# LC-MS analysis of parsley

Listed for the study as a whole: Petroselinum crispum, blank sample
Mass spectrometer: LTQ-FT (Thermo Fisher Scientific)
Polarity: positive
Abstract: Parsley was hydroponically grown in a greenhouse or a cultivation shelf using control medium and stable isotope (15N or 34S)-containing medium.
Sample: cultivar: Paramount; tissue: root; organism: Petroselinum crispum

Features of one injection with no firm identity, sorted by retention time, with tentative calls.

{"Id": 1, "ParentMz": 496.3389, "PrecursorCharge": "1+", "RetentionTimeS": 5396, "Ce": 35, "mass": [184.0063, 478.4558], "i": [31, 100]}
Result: Ion formula probably C24H51NO7P+. A better scan would help confirm this. Some main peaks are unassigned, so the spectrum may be mixed.

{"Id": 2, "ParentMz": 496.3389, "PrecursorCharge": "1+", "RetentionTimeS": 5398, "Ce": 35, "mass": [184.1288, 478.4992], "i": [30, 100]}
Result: Ion formula probably C24H51NO7P+. A better scan would help confirm this. Some main peaks are unassigned, so the spectrum may be mixed.

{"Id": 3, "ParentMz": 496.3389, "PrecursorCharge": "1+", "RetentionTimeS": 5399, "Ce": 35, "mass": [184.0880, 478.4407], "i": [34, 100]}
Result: Ion formula probably C24H51NO7P+. A better scan would help confirm this. Some main peaks are unassigned, so the spectrum may be mixed.

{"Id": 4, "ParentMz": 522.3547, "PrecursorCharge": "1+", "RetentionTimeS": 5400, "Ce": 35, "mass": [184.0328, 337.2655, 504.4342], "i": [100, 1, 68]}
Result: Ion formula probably C26H53NO7P+. A better scan would help confirm this.

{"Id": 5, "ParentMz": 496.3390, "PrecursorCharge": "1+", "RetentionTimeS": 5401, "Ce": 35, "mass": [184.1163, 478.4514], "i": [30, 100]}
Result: Ion formula probably C24H51NO7P+. A better scan would help confirm this. Some main peaks are unassigned, so the spectrum may be mixed.

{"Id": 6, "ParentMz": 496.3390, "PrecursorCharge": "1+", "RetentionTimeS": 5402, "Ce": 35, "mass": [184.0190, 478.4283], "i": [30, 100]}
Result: Ion formula probably C24H51NO7P+. A better scan would help confirm this. Some main peaks are unassigned, so the spectrum may be mixed.

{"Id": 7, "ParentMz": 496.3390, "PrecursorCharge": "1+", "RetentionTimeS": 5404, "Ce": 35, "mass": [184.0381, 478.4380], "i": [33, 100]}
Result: Ion formula probably C24H51NO7P+. A better scan would help confirm this. Some main peaks are unassigned, so the spectrum may be mixed.

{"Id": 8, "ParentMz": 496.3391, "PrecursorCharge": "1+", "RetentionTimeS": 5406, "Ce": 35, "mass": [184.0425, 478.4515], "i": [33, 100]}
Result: Ion formula probably C24H51NO7P+. A better scan would help confirm this. Some main peaks are unassigned, so the spectrum may be mixed.

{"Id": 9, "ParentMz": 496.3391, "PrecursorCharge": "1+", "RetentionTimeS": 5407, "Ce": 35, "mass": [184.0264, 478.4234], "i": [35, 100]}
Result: Ion formula probably C24H51NO7P+. A better scan would help confirm this. Some main peaks are unassigned, so the spectrum may be mixed.

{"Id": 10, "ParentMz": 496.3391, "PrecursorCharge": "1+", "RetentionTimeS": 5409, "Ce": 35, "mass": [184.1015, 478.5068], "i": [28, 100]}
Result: Ion formula probably C24H51NO7P+. A better scan would help confirm this. Some main peaks are unassigned, so the spectrum may be mixed.

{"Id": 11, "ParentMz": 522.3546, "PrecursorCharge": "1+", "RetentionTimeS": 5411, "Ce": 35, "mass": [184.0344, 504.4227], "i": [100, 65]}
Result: Ion formula probably C26H53NO7P+. A better scan would help confirm this. Some main peaks are unassigned, so the spectrum may be mixed.

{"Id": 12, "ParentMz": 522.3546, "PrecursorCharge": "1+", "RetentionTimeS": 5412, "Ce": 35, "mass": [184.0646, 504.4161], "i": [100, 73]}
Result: Ion formula probably C26H53NO7P+. A better scan would help confirm this.

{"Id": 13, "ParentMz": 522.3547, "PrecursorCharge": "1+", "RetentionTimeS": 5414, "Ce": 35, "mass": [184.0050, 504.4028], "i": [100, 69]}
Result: Ion formula probably C26H53NO7P+. A better scan would help confirm this. Some main peaks are unassigned, so the spectrum may be mixed.

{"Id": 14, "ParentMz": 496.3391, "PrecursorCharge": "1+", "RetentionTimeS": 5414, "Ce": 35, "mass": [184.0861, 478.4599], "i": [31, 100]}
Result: Ion formula probably C24H51NO7P+. A better scan would help confirm this. Some main peaks are unassigned, so the spectrum may be mixed.

{"Id": 15, "ParentMz": 522.3545, "PrecursorCharge": "1+", "RetentionTimeS": 5415, "Ce": 35, "mass": [184.0275, 504.4426], "i": [100, 73], "ann": ["C8H9O3P+•", ""]}
Result: Ion formula probably C26H53NO7P+. A better scan would help confirm this.

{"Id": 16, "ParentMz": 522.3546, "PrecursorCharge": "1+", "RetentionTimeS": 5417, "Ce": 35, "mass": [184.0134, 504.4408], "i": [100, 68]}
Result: Ion formula probably C26H53NO7P+. A better scan would help confirm this.

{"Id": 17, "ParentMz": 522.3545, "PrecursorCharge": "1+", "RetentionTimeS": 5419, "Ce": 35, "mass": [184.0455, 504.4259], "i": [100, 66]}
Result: Ion formula probably C26H53NO7P+. A better scan would help confirm this.

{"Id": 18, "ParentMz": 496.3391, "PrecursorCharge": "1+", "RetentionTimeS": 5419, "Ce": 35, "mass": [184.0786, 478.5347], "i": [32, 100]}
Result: Ion formula probably C24H51NO7P+. Some main peaks are unassigned, so the spectrum may be mixed.

{"Id": 19, "ParentMz": 522.3546, "PrecursorCharge": "1+", "RetentionTimeS": 5420, "Ce": 35, "mass": [184.0363, 504.4411], "i": [100, 65], "ann": ["C4H11NO5P+", ""]}
Result: Ion formula probably C26H53NO7P+. A better scan would help confirm this.

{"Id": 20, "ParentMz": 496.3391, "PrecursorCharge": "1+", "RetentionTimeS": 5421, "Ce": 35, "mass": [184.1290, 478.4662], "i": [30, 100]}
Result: Ion formula probably C24H51NO7P+. A better scan would help confirm this. Some main peaks are unassigned, so the spectrum may be mixed.

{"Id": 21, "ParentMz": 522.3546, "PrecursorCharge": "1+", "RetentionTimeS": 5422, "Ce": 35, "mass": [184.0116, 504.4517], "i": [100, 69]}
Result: Ion formula probably C26H53NO7P+. A better scan would help confirm this.

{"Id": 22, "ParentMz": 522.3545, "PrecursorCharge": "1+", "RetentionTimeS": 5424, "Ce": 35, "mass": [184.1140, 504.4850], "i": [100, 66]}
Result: Ion formula probably C26H53NO7P+. A better scan would help confirm this. Some main peaks are unassigned, so the spectrum may be mixed.

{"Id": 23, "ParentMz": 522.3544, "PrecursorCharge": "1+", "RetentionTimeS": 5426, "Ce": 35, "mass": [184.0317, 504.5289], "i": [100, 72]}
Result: Ion formula probably C26H53NO7P+. A better scan would help confirm this.

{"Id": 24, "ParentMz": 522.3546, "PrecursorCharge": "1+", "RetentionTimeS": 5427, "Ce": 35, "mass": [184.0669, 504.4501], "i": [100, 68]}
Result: Ion formula probably C26H53NO7P+. A better scan would help confirm this. Some main peaks are unassigned, so the spectrum may be mixed.

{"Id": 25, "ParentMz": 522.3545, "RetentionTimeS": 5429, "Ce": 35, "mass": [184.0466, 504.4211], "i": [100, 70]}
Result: Ion formula probably C26H53NO7P+. A better scan would help confirm this.
